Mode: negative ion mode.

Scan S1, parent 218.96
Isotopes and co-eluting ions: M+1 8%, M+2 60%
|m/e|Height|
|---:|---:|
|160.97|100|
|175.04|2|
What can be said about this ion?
Best ion formula, uncertain: C8H5Cl2O3-. RT 1929 s. Collision energy 35.

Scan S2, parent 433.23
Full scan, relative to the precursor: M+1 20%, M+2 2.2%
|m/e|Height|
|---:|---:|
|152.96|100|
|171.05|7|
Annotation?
Best ion formula, uncertain: C21H38O7P-. This scan alone may not settle the call. RT 1929 s. Collision energy 35.

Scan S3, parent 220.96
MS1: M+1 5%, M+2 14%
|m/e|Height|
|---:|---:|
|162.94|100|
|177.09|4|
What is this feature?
Ion formula C8H5Cl2O3-; adduct and structure open. What was isolated is the M+2 isotope of that ion. RT 1929 s. Collision energy 35.

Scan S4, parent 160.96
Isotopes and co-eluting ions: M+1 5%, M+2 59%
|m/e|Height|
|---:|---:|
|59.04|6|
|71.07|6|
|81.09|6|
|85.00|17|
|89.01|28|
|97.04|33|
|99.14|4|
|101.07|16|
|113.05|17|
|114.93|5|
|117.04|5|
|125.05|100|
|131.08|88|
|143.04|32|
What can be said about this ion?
Best ion formula, uncertain: C6H3Cl2O-. Possibly formed in the source. RT 1930 s. Collision energy 35.

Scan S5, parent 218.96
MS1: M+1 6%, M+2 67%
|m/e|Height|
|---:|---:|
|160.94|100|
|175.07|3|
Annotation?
Best ion formula, uncertain: C8H5Cl2O3-. This scan alone may not settle the call. RT 1930 s. Collision energy 35.

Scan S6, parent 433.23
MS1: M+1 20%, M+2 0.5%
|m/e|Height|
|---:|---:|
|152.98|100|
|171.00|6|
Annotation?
Best ion formula, uncertain: C21H38O7P-. This scan alone may not settle the call. RT 1931 s. Collision energy 35.

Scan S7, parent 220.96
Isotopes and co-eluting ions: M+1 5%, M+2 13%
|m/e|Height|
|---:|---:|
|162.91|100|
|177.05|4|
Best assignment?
Best ion formula, uncertain: C8H5Cl2O3-. What was isolated is the M+2 isotope of that ion. RT 1931 s. Collision energy 35.

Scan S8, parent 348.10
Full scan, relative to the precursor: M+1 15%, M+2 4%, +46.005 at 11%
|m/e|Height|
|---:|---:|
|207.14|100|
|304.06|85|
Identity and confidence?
Best ion formula, uncertain: C16H18N3O4S-. This scan alone may not settle the call. RT 1932 s. Collision energy 35.

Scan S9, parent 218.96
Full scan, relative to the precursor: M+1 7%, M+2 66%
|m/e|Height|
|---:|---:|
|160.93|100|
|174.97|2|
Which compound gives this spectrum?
Ion C8H5Cl2O3-, likely [M-H]- of C8H6Cl2O3; structure open. RT 1932 s. Collision energy 35.

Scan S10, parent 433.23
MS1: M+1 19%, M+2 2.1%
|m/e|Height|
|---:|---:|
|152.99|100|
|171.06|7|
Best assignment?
Probably LPA 18:2, C21H39O7P, as [M-H]-. RT 1932 s. Collision energy 35.

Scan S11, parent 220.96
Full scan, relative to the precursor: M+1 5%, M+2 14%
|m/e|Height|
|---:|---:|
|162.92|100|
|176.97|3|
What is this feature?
Ion formula C8H5Cl2O3-; adduct and structure open. What was isolated is the M+2 isotope of that ion. RT 1933 s. Collision energy 35.

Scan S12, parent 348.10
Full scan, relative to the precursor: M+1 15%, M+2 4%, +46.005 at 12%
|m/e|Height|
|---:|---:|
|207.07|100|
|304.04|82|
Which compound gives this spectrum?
Best ion formula, uncertain: C16H18N3O4S-. This scan alone may not settle the call. RT 1934 s. Collision energy 35.

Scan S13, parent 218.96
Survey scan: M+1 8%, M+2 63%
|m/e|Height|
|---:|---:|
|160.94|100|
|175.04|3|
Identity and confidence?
Ion formula C8H5Cl2O3-; adduct and structure open. This scan alone may not settle the call. RT 1934 s. Collision energy 35.

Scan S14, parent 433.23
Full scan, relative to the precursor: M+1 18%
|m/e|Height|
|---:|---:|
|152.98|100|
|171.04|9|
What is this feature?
Best ion formula, uncertain: C21H38O7P-. This scan alone may not settle the call. RT 1934 s. Collision energy 35.

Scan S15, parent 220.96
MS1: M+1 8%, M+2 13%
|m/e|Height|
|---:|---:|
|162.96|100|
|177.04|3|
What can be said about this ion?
Ion formula C8H5Cl2O3-; adduct and structure open. What was isolated is the M+2 isotope of that ion. RT 1935 s. Collision energy 35.

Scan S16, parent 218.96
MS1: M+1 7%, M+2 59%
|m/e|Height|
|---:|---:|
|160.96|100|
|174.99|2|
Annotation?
[M-H]- of C8H6Cl2O3, probably 2,4-Dichlorophenoxyacetic acid, O=C(O)COc1ccc(Cl)cc1Cl. Likely class: Benzene and substituted derivatives. RT 1936 s. Collision energy 35.
Possible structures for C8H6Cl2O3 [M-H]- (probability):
2,4-Dichlorophenoxyacetic acid, O=C(O)COc1ccc(Cl)cc1Cl 79%
3,4-dichlorophenoxyacetic acid, O=C(O)COc1ccc(Cl)c(Cl)c1 3%
none of these 18%

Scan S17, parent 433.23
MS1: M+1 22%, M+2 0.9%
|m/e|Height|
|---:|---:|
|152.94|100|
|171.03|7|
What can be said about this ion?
Best ion formula, uncertain: C21H38O7P-. This scan alone may not settle the call. RT 1936 s. Collision energy 35.

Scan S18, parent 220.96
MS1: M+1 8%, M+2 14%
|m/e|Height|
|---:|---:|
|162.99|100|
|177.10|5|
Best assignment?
Ion formula C8H5Cl2O3-; adduct and structure open. What was isolated is the M+2 isotope of that ion. RT 1937 s. Collision energy 35.

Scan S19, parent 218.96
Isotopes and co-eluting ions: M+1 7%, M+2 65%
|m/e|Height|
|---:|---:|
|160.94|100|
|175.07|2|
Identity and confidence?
Ion formula C8H5Cl2O3-; adduct and structure open. This scan alone may not settle the call. RT 1937 s. Collision energy 35.

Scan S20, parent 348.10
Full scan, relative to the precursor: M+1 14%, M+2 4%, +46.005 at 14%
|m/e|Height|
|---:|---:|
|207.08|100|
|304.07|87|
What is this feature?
Best ion formula, uncertain: C16H18N3O4S-. This scan alone may not settle the call. RT 1938 s. Collision energy 35.

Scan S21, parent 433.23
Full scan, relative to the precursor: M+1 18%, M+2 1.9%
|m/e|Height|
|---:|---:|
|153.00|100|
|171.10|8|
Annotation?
Best ion formula, uncertain: C21H38O7P-. This scan alone may not settle the call. RT 1938 s. Collision energy 35.

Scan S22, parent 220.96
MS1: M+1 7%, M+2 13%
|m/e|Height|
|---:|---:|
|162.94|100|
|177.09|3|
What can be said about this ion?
Ion formula C8H5Cl2O3-; adduct and structure open. What was isolated is the M+2 isotope of that ion. RT 1938 s. Collision energy 35.

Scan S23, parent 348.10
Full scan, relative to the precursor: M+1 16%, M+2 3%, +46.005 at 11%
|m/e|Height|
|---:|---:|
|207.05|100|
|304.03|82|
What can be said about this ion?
[M-H]- of C16H19N3O4S; a weak lead is Ampicillin, CC1(C)SC2C(NC(=O)C(N)c3ccccc3)C(=O)N2C1C(=O)O or something close to it. This scan alone may not settle the call. RT 1939 s. Collision energy 35.
Possible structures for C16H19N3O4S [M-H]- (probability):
Ampicillin, CC1(C)SC2C(NC(=O)C(N)c3ccccc3)C(=O)N2C1C(=O)O 68%
Penicillin T, CC1(C)SC2C(NC(=O)Cc3ccc(N)cc3)C(=O)N2C1C(=O)O 3%
none of these 29%

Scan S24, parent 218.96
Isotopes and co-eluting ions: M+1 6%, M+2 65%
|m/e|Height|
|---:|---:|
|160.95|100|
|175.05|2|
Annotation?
Ion formula C8H5Cl2O3-; adduct and structure open. This scan alone may not settle the call. RT 1939 s. Collision energy 35.

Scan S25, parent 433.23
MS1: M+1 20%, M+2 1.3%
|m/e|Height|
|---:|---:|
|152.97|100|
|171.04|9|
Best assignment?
Best ion formula, uncertain: C21H38O7P-. This scan alone may not settle the call. RT 1940 s. Collision energy 35.

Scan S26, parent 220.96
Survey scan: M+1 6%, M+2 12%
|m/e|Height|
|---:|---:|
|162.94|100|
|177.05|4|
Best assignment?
Ion formula C8H5Cl2O3-; adduct and structure open. What was isolated is the M+2 isotope of that ion. RT 1940 s. Collision energy 35.

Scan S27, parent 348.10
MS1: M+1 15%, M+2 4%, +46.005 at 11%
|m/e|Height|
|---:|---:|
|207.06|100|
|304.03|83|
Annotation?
[M-H]- of C16H19N3O4S; a weak lead is Ampicillin, CC1(C)SC2C(NC(=O)C(N)c3ccccc3)C(=O)N2C1C(=O)O or something close to it. This scan alone may not settle the call. RT 1941 s. Collision energy 35.
Possible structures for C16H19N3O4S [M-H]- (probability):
Ampicillin, CC1(C)SC2C(NC(=O)C(N)c3ccccc3)C(=O)N2C1C(=O)O 68%
Penicillin T, CC1(C)SC2C(NC(=O)Cc3ccc(N)cc3)C(=O)N2C1C(=O)O 3%
none of these 29%

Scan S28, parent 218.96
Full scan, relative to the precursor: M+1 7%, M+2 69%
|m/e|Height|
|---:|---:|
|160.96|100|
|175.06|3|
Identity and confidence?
[M-H]- of C8H6Cl2O3, probably 2,4-Dichlorophenoxyacetic acid, O=C(O)COc1ccc(Cl)cc1Cl. Likely class: Benzene and substituted derivatives. RT 1941 s. Collision energy 35.
Possible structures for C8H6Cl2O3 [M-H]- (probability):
2,4-Dichlorophenoxyacetic acid, O=C(O)COc1ccc(Cl)cc1Cl 74%
none of these 26%

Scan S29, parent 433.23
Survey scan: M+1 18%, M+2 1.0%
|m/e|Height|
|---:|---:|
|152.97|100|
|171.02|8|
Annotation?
Best ion formula, uncertain: C21H38O7P-. This scan alone may not settle the call. RT 1941 s. Collision energy 35.

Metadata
Listed for the study as a whole: Jatropha curcas, blank sample
Mass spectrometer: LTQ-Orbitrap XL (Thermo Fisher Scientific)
Sample: organism: Jatropha curcas; isolate: KDRI2022_SE15_JC0004; dev stage: stage 4
Project: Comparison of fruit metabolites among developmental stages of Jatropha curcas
